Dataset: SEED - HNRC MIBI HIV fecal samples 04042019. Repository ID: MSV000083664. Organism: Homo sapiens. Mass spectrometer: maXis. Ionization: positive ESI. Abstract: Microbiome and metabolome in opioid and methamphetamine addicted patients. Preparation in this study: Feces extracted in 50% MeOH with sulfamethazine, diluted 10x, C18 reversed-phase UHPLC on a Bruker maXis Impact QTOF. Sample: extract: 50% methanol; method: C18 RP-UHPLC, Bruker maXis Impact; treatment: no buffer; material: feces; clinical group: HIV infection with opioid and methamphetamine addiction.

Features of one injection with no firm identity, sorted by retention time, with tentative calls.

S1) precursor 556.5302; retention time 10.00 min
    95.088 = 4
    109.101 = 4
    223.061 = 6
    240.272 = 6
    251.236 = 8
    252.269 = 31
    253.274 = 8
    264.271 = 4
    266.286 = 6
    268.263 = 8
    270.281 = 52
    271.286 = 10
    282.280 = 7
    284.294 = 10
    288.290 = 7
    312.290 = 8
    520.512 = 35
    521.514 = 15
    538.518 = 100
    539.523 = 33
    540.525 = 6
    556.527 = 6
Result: The ion is C34H70NO4+. A better scan would help confirm this.

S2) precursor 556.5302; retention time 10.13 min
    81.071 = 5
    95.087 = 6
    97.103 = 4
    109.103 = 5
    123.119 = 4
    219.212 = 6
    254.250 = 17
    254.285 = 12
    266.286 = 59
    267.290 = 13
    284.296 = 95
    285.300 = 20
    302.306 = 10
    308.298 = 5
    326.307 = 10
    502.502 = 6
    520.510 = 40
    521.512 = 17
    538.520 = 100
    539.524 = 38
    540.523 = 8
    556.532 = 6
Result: Likely the lipid Cer 34:0;O3 (C34H69NO4, [M+H]+).
Peak assignments: 556.532 = precursor; 538.520 = C34H68NO3+ (loss of H2O); 520.510 = C34H66NO2+ (loss of 2 H2O); 502.502 = C34H64NO+ (loss of 3 H2O); 326.307 = C20H40NO2+; 302.306 = C18H40NO2+; 284.296 = C18H38NO+; 266.286 = C18H36N+; 254.285 = C17H36N+; 254.250 = C16H32NO+; 219.212 = C16H27+; 123.119 = C9H15+; 109.103 = C8H13+; 95.087 = C7H11+; 81.071 = C6H9+

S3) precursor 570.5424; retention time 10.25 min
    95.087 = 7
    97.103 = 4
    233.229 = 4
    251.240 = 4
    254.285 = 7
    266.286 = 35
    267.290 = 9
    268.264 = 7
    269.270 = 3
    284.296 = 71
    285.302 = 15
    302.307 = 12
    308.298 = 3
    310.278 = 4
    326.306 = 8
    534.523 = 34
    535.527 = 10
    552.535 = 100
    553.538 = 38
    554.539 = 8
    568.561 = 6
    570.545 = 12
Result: The ion is C35H72NO4+. A better scan would help confirm this.

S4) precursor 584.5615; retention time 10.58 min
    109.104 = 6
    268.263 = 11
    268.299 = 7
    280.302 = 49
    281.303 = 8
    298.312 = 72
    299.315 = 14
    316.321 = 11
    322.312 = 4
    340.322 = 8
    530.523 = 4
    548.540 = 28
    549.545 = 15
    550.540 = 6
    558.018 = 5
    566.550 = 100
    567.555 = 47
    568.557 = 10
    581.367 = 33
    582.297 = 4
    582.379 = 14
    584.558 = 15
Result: The ion is C36H74NO4+. A better scan would help confirm this.

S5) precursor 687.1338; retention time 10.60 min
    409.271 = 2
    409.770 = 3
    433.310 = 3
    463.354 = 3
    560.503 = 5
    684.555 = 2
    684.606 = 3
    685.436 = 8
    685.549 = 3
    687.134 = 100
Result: Likely inorganic or metal-containing ion. A better scan would help confirm this.

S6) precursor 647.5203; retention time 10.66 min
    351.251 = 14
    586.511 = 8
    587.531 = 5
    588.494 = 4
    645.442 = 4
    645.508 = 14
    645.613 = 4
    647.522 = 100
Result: Likely inorganic or metal-containing ion. A better scan would help confirm this.

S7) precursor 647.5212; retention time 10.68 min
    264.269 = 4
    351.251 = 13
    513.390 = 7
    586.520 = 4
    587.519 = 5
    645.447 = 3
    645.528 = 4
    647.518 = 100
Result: Likely inorganic or metal-containing ion. A better scan would help confirm this.

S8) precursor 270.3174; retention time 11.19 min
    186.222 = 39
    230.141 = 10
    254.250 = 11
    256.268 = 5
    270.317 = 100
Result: Ion formula probably C18H40N+. Class: Organonitrogen compounds.
Peak assignments: 270.317 = precursor; 186.222 = C12H28N+ (loss of C6H12)

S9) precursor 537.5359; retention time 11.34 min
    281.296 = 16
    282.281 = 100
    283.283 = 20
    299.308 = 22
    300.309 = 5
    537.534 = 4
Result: Tentatively N-[2-(hexadecanoylamino)ethyl]hexadecanamide, CCCCCCCCCCCCCCCC(=O)NCCNC(=O)CCCCCCCCCCCCCCC or a related isomer (C34H68N2O2, [M+H]+). Class: Fatty Acyls.
Peak assignments: 537.534 = precursor; 299.308 = C18H39N2O+; 282.281 = C18H36NO+; 281.296 = C18H37N2+
Chance of each structure for C34H68N2O2 [M+H]+: 0.68 N-[2-(hexadecanoylamino)ethyl]hexadecanamide, CCCCCCCCCCCCCCCC(=O)NCCNC(=O)CCCCCCCCCCCCCCC; 0.32 not listed

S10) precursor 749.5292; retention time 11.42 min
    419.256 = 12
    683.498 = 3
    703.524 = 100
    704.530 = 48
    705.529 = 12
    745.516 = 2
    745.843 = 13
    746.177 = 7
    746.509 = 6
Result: Candidate ion formulas, none certain: C42H73N2O9+ (73% of fragment height). Losses from the precursor: CH2O2 to 703.524.

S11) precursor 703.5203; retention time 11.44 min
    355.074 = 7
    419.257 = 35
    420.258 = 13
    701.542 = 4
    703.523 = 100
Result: Ion formula probably C39H72N2NaO7+.
Peak assignments: 703.523 = precursor; 419.257 = C21H36N2NaO5+

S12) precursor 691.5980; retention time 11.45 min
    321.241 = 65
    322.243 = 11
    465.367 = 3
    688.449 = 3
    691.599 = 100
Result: Likely formula C45H80O3 ([M+Na]+, ion C45H80NaO3+). Class: Steroids and steroid derivatives.
Peak assignments: 691.599 = precursor; 321.241 = C18H34NaO3+
Chance of each structure for C45H80O3 [M+Na]+: 0.12 CCCCCCC(O)CC=CCCCCCCCC(=O)OC1CCC2(C)C(CCC3C2CCC2(C)C(C(C)CCCC(C)C)CCC32)C1 (in silico); 0.04 CCCCCCC(CCCCCCCCCCC(=O)O)OC1CCC2(C)C(=CCC3C2CCC2(C)C(C(C)CCCC(C)C)CCC32)C1; 0.03 CCCCCCC(O)CC=CCCCCCCCC(=O)OCC(C)CCCC(C)C1CCC2C3CCC4CCCCC4(C)C3CCC12C (in silico); 0.81 not listed

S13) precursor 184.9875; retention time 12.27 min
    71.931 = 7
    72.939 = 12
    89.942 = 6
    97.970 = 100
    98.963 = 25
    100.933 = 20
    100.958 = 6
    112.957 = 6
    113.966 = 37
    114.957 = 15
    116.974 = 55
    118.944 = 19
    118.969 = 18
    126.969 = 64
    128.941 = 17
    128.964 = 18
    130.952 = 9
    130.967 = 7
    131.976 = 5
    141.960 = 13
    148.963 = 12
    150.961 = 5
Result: Likely inorganic or metal-containing ion.

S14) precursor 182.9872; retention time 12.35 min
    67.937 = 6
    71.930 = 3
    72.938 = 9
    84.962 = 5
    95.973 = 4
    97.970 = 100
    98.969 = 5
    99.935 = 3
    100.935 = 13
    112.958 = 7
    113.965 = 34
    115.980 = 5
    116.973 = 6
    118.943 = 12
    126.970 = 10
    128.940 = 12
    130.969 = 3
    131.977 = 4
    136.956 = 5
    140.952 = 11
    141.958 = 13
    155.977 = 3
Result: Likely inorganic or metal-containing ion.

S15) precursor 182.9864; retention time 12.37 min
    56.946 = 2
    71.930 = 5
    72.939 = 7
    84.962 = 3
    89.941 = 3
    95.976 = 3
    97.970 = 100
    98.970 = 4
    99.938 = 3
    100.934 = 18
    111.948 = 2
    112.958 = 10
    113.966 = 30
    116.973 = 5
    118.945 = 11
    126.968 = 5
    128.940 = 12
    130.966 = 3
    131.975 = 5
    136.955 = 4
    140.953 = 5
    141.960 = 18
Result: Likely inorganic or metal-containing ion.

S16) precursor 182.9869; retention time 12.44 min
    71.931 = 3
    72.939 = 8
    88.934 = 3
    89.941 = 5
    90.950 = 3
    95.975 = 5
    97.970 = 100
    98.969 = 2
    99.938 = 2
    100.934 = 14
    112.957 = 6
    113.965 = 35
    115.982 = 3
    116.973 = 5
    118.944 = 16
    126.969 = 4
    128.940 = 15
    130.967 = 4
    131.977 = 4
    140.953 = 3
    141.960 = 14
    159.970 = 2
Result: Likely inorganic or metal-containing ion.
